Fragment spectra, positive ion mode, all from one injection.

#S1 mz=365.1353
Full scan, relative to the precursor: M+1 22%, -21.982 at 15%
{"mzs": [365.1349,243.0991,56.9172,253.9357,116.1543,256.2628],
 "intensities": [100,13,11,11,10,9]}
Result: Tentative composition C20H22NaO5+. It comes off at 6.7 min. Collision energy 30.

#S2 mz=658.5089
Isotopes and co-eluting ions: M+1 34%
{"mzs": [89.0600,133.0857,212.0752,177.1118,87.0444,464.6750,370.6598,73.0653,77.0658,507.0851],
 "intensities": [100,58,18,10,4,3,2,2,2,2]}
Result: C33H72NO11+; most likely C33H68O11 as [M+NH4]+. No structure assigned. Likely class: Organooxygen compounds. It comes off at 6.7 min. Collision energy 30.
Ranked candidates for C33H68O11 [M+NH4]+: C13-Alcohol-10-ethoxylate, CCCCCCCCCCCCCOCCOCCOCCOCCOCCOCCOCCOCCOCCOCCO, p=15%; CCCCCCCCCCCC(C)OCCOCCOCCOCCOCCOCCOCCOCCOCCOCCO, p=15%; CC(C)CCCCCCCCCCOCCOCCOCCOCCOCCOCCOCCOCCOCCOCCO, p=5%; something else, p=65%
Annotated peaks: 177.1118 C8H17O4+; 133.0857 C6H13O3+; 89.0600 C4H9O2+; 87.0444 C4H7O2+

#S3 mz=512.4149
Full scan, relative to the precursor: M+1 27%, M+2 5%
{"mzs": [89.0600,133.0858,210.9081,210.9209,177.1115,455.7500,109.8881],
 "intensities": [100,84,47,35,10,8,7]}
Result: [M+NH4]+ of C26H54O8; a weak lead is Dodecylheptaglycol, CCCCCCCCCCCCOCCOCCOCCOCCOCCOCCOCCO or something close to it. It comes off at 6.7 min. Collision energy 30.
Ranked candidates for C26H54O8 [M+NH4]+: Dodecylheptaglycol, CCCCCCCCCCCCOCCOCCOCCOCCOCCOCCOCCO, p=33%; something else, p=67%
Annotated peaks: 177.1115 C8H17O4+; 133.0858 C6H13O3+; 89.0600 C4H9O2+

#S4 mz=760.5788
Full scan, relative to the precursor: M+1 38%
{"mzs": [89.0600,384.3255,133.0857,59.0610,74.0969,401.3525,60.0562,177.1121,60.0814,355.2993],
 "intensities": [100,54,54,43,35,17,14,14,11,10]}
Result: Tentative composition C38H82NO13+. It comes off at 6.6 min. Collision energy 30.
Annotated peaks: 384.3255 C26H42NO+; 355.2993 C25H39O+; 177.1121 C8H17O4+; 133.0857 C6H13O3+; 89.0600 C4H9O2+

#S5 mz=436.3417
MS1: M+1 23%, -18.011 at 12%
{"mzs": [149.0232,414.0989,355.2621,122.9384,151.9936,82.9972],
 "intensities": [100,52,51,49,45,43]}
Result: Tentative composition C26H46NO4+. Some main peaks are unassigned, so the spectrum may be mixed. It comes off at 6.6 min. Collision energy 30.

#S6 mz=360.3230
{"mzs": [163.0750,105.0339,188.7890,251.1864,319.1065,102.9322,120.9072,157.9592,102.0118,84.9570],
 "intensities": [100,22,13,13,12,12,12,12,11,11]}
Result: Ion formula C22H43NNaO+; adduct and structure open. This ion alone may not settle the call. Some main peaks are unassigned, so the spectrum may be mixed. The spectrum may be mixed. It comes off at 6.7 min. Collision energy 30.

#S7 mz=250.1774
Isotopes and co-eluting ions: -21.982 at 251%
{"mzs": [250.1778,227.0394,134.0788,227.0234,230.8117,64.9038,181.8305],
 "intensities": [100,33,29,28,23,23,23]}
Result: Ion formula C13H25NNaO2+; adduct and structure open. This ion alone may not settle the call. Some main peaks are unassigned, so the spectrum may be mixed. It comes off at 6.7 min. Collision energy 30.

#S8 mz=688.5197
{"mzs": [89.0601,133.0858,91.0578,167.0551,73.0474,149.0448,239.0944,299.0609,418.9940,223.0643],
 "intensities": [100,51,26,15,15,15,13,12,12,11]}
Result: C34H74NO12+; most likely C34H70O12 as [M+NH4]+. No structure assigned. Likely class: Organooxygen compounds. A better scan would help confirm this. The spectrum may be mixed. It comes off at 6.7 min. Collision energy 30.
Ranked candidates for C34H70O12 [M+NH4]+: CCCCCCCCCCCCOCCOCCOCCOCCOCCOCCOCCOCCOCCOCCOCCO, p=29%; CCCCCCCCCCC(C)OCCOCCOCCOCCOCCOCCOCCOCCOCCOCCOCCO (in silico), p=3%; something else, p=68%
Annotated peaks: 167.0551 C5H11O6+; 149.0448 C5H9O5+; 133.0858 C6H13O3+; 89.0601 C4H9O2+

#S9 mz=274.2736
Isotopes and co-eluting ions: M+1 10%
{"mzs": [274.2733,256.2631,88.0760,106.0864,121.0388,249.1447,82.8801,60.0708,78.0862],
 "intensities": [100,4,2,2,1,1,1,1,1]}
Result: [M+H]+ of C16H35NO2; a weak lead is Lauryldiethanolamine, CCCCCCCCCCCCN(CCO)CCO or something close to it. It comes off at 6.6 min. Collision energy 30.
Ranked candidates: Lauryldiethanolamine, CCCCCCCCCCCCN(CCO)CCO as [M+H]+, p=62%; Palmitic acid, CCCCCCCCCCCCCCCC(=O)O as [M+NH4]+, p=6%; something else, p=32%
Annotated peaks: 274.2733 C16H36NO2+ precursor; 256.2631 C16H34NO+; 106.0864 C4H12NO2+; 88.0760 C4H10NO+

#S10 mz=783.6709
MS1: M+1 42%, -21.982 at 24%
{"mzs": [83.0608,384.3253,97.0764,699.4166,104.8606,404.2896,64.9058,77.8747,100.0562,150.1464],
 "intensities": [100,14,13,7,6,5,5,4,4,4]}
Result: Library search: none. Formula: undetermined. By mass alone: 97.0764 C5H9N2+, 83.0608 C4H7N2+. It comes off at 6.6 min. Collision energy 30.

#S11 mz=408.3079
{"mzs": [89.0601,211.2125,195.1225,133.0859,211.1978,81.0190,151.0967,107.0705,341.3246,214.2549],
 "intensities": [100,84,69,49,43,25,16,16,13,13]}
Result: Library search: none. Formula: undetermined. By mass alone: 151.0967 C6H15O4+, 133.0859 C6H13O3+, 107.0705 C4H11O3+, 89.0601 C4H9O2+. Often a marker: 133.0859 (polyethylene glycol unit), 89.0601 (polyethylene glycol unit); isomers are possible. The spectrum may be mixed. It comes off at 6.6 min. Collision energy 30.

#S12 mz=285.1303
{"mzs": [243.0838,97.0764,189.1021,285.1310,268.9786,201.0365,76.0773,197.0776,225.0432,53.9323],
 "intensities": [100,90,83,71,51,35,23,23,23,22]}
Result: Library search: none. Formula: undetermined. Mass differences fit C3H6 to 243.0838. It comes off at 6.7 min. Collision energy 30.

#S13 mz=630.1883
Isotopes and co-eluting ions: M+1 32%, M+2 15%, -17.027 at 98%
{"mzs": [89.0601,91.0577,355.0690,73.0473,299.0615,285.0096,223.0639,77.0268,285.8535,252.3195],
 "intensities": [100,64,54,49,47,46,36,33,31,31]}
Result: Likely siloxane background ion. A better scan would help confirm this. It comes off at 6.6 min. Collision energy 30.

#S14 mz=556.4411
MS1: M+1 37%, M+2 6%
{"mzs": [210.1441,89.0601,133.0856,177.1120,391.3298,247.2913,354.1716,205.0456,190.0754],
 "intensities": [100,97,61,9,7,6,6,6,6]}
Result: Ion formula C28H62NO9+; adduct and structure open. Likely class: Organooxygen compounds. It comes off at 6.7 min. Collision energy 30.
Annotated peaks: 177.1120 C8H17O4+; 133.0856 C6H13O3+; 89.0601 C4H9O2+

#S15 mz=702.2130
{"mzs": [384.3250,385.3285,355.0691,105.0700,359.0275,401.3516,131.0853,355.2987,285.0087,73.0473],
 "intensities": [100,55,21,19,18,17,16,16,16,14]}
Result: Likely siloxane background ion. A better scan would help confirm this. The spectrum may be mixed. It comes off at 6.7 min. Collision energy 30.

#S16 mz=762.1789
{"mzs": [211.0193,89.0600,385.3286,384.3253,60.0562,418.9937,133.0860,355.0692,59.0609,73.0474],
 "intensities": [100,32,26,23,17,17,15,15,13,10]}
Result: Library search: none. Formula: undetermined. By mass alone: 133.0860 C6H13O3+, 89.0600 C4H9O2+, 59.0609 C2H7N2+. Often a marker: 133.0860 (polyethylene glycol unit), 89.0600 (polyethylene glycol unit); isomers are possible. The spectrum may be mixed. It comes off at 6.7 min. Collision energy 30.

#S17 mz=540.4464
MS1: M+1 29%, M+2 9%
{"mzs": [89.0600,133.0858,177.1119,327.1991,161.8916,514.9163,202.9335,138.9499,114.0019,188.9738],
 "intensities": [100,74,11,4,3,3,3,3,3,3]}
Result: [M+NH4]+ of C28H58O8; a weak lead is CCCCCCCCCCCCCCOCCOCCOCCOCCOCCOCCOCCO or something close to it. It comes off at 6.6 min. Collision energy 30.
Ranked candidates for C28H58O8 [M+NH4]+: CCCCCCCCCCCCCCOCCOCCOCCOCCOCCOCCOCCO, p=35%; something else, p=65%

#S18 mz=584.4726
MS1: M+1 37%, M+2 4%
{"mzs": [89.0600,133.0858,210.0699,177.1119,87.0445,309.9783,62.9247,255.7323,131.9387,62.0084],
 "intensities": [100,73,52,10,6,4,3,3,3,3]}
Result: [M+NH4]+ of C30H62O9; a weak lead is CCCCCCCCCCCCCCOCCOCCOCCOCCOCCOCCOCCOCCO or something close to it. Likely class: Organooxygen compounds. It comes off at 6.7 min. Collision energy 30.
Ranked candidates for C30H62O9 [M+NH4]+: CCCCCCCCCCCCCCOCCOCCOCCOCCOCCOCCOCCOCCO, p=44%; something else, p=56%
Annotated peaks: 177.1119 C8H17O4+; 133.0858 C6H13O3+; 89.0600 C4H9O2+; 87.0445 C4H7O2+

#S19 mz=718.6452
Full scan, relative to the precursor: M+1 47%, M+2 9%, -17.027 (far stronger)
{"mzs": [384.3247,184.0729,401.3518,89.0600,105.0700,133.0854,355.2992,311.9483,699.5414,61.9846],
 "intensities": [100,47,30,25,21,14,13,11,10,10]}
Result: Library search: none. Formula: undetermined. By mass alone: 105.0700 C8H9+, 89.0600 C4H9O2+. Often a marker: 89.0600 (polyethylene glycol unit); isomers are possible. It comes off at 6.7 min. Collision energy 30.

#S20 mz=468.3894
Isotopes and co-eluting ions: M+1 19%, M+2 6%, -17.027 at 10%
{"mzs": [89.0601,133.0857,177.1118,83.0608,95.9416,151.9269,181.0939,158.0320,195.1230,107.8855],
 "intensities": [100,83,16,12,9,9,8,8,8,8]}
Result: C24H54NO7+; most likely C24H50O7 as [M+NH4]+. No structure assigned. It comes off at 6.7 min. Collision energy 30.
Ranked candidates for C24H50O7 [M+NH4]+: Hexaethylene glycol monododecyl ether, CCCCCCCCCCCCOCCOCCOCCOCCOCCOCCO, p=30%; something else, p=70%
Annotated peaks: 195.1230 C8H19O5+

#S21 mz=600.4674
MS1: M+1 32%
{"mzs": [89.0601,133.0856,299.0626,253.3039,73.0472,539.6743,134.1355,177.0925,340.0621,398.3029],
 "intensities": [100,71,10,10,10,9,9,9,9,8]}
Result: [M+NH4]+ of C30H62O10; a weak lead is Polidocanol, CCCCCCCCCCCCOCCOCCOCCOCCOCCOCCOCCOCCOCCO or something close to it. It comes off at 6.7 min. Collision energy 30.
Ranked candidates for C30H62O10 [M+NH4]+: Polidocanol, CCCCCCCCCCCCOCCOCCOCCOCCOCCOCCOCCOCCOCCO, p=56%; CCCCCCOCCOCCOCCOCCOCCOCCOCCOCCOCCOCCCCCC, p=11%; CCCCCCCOCCOCCOCCOCCOCCOCCOCCOCCOCCOCCCCC, p=10%; CCCCCCCCOCCOCCOCCOCCOCCOCCOCCOCCOCCOCCCC, p=4%; something else, p=19%
Annotated peaks: 133.0856 C6H13O3+; 89.0601 C4H9O2+

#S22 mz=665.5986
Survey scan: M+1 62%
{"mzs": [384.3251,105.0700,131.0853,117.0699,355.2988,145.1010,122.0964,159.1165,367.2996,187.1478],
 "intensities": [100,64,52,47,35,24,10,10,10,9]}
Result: Tentative composition C44H77N2O2+. It comes off at 6.6 min. Collision energy 30.
Ranked candidates for C44H76N2O2 [M+H]+: CCCCCCCCC=CCCCCCCCC(=O)NCc1cccc(CNC(=O)CCCCCCCC=CCCCCCCCC)c1, p=11%; CCCCCCCCC=CCCCCCCCC(=O)NCc1ccc(CNC(=O)CCCCCCCC=CCCCCCCCC)cc1, p=5%; something else, p=84%
Annotated peaks: 367.2996 C26H39O+; 355.2988 C25H39O+; 187.1478 C14H19+; 159.1165 C12H15+; 145.1010 C11H13+; 131.0853 C10H11+; 122.0964 C8H12N+; 117.0699 C9H9+; 105.0700 C8H9+

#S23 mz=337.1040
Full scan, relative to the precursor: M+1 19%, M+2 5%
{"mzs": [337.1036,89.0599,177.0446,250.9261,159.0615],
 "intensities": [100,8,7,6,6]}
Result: Tentative composition C18H18NaO5+. This ion alone may not settle the call. It comes off at 6.6 min. Collision energy 30.

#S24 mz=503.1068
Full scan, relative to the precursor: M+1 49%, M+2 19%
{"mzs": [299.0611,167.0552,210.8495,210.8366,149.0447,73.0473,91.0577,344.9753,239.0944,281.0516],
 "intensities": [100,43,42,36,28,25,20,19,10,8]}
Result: Likely siloxane background ion. It comes off at 6.7 min. Collision energy 30.

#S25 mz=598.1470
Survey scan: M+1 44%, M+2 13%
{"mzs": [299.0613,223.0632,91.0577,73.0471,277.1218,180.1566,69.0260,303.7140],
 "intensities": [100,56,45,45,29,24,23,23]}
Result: Likely siloxane background ion. A better scan would help confirm this. It comes off at 6.7 min. Collision energy 30.

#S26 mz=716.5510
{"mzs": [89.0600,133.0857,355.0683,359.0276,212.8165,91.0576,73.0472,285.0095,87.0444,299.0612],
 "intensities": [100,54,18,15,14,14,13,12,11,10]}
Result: C36H78NO12+; most likely C36H74O12 as [M+NH4]+. No structure assigned. The spectrum may be mixed. It comes off at 6.6 min. Collision energy 30.
Annotated peaks: 133.0857 C6H13O3+; 89.0600 C4H9O2+; 87.0444 C4H7O2+

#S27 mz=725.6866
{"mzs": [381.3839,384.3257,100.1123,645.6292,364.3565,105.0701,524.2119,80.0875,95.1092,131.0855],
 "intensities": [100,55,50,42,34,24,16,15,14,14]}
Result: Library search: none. Candidate ion formulas, none certain: C43H89N4O4+ 0.10. By mass alone: 131.0855 C10H11+, 105.0701 C8H9+, 100.1123 C6H14N+. The spectrum may be mixed. It comes off at 6.7 min. Collision energy 30.

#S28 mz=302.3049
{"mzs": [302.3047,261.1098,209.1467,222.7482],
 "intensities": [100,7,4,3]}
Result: Tentative composition C18H40NO2+. It comes off at 6.6 min. Collision energy 30.

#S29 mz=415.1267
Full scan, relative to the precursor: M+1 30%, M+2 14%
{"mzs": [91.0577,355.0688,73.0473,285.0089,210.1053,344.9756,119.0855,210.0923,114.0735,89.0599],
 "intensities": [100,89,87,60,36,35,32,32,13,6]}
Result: Likely siloxane background ion. It comes off at 6.6 min. Collision energy 30.

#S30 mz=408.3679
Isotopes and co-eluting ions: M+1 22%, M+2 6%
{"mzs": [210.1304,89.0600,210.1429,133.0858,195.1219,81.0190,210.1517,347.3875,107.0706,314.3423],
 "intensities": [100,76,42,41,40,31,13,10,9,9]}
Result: Tentative composition C22H50NO5+. This spectrum alone may not be enough to confirm it. It comes off at 6.7 min. Collision energy 30.
Ranked candidates for C22H46O5 [M+NH4]+: 2-[2-[2-(2-tetradecoxyethoxy)ethoxy]ethoxy]ethanol, CCCCCCCCCCCCCCOCCOCCOCCOCCO, p=19%; something else, p=81%
Annotated peaks: 314.3423 C20H44NO+; 195.1219 C8H19O5+; 107.0706 C4H11O3+; 81.0190 CH5O4+

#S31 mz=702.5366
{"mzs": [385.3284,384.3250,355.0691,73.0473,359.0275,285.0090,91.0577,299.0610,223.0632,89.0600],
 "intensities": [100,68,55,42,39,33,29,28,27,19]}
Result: Likely siloxane background ion. The spectrum may be mixed. It comes off at 6.7 min. Collision energy 30.

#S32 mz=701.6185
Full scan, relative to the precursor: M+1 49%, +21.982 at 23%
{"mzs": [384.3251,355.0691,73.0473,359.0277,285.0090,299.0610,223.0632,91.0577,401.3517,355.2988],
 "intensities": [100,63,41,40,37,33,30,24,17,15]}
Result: Likely siloxane background ion. It comes off at 6.6 min. Collision energy 30.

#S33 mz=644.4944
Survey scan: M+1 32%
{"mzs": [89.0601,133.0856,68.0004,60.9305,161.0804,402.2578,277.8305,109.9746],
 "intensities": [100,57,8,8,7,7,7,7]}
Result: [M+NH4]+ of C32H66O11; a weak lead is CCCCCCCCCCCCOCCOCCOCCOCCOCCOCCOCCOCCOCCOCCO or something close to it. It comes off at 6.7 min. Collision energy 30.
Ranked candidates for C32H66O11 [M+NH4]+: CCCCCCCCCCCCOCCOCCOCCOCCOCCOCCOCCOCCOCCOCCO, p=53%; something else, p=47%
Annotated peaks: 161.0804 C7H13O4+; 133.0856 C6H13O3+; 89.0601 C4H9O2+

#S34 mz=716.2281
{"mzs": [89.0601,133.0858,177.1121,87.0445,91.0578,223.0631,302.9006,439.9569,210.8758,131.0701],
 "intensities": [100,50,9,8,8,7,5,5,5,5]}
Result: Likely siloxane background ion. A better scan would help confirm this. The spectrum may be mixed. It comes off at 6.7 min. Collision energy 30.

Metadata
MS platform: Thermo Q Exactive HF-X Orbitrap
Run type: pooled QC
Method: reversed phase C30, polarity switching
Run details: sec fraction: QC Pool; chromatography: Reversed phase; Thermo Accucore C30 (150 x 2.1 mm, 2.6 µm); sample source: Plasma VLDL Fraction
Title: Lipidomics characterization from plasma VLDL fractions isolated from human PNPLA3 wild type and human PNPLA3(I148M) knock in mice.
